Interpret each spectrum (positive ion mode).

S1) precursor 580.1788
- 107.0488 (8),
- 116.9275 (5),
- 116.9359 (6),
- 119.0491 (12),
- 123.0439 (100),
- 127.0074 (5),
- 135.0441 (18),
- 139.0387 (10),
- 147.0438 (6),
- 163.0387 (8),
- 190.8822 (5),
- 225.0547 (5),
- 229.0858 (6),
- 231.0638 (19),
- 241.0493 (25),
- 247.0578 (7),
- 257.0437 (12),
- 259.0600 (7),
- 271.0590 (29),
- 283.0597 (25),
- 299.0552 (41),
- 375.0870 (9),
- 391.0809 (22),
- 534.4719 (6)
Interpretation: Small ions: 139.0387 C7H7O3+, 123.0439 C7H7O2+, 107.0488 C7H7O+. Candidate ion formulas, none certain: C28H31NNaO11+ (score 0.33, explains 88%). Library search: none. tR 8.2 min.

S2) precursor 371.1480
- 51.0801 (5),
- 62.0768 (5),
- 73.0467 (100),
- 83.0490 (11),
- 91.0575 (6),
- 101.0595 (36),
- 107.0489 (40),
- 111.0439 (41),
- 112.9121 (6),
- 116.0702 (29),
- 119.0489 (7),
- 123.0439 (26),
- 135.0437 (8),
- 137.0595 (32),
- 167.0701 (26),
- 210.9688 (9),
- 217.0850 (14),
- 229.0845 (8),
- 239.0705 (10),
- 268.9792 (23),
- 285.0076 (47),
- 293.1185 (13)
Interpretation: Ion formula probably C21H23O6+. Confidence 0.64. tR 8.1 min.
Peak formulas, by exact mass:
239.0705 C15H11O3+ (loss of C6H12O3)
217.0850 C13H13O3+ (loss of C8H10O3)
167.0701 C9H11O3+
137.0595 C8H9O2+
135.0437 C8H7O2+
123.0439 C7H7O2+
119.0489 C8H7O+
111.0439 C6H7O2+
107.0489 C7H7O+
101.0595 C5H9O2+
83.0490 C5H7O+

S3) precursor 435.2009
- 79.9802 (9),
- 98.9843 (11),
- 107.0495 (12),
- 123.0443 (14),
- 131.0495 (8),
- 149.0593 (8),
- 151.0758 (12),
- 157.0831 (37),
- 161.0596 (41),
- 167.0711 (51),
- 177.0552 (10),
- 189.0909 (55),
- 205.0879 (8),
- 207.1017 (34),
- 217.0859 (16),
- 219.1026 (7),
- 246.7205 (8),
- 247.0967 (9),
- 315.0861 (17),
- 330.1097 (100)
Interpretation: Ion formula probably C23H31O8+. Confidence 0.78. tR 8.1 min.
Peak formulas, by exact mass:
330.1097 C18H18O6+•
247.0967 C14H15O4+ (loss of C9H16O4)
217.0859 C13H13O3+
207.1017 C12H15O3+
189.0909 C12H13O2+
177.0552 C10H9O3+
161.0596 C10H9O2+
151.0758 C9H11O2+
149.0593 C9H9O2+
131.0495 C9H7O+
123.0443 C7H7O2+
107.0495 C7H7O+

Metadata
The study covers: Aspergillaceae sp., Meruliaceae sp.
MS platform: Q Exactive Plus
Extract: 50/50 methanol/water
Material: unwetted wood shavings
Title: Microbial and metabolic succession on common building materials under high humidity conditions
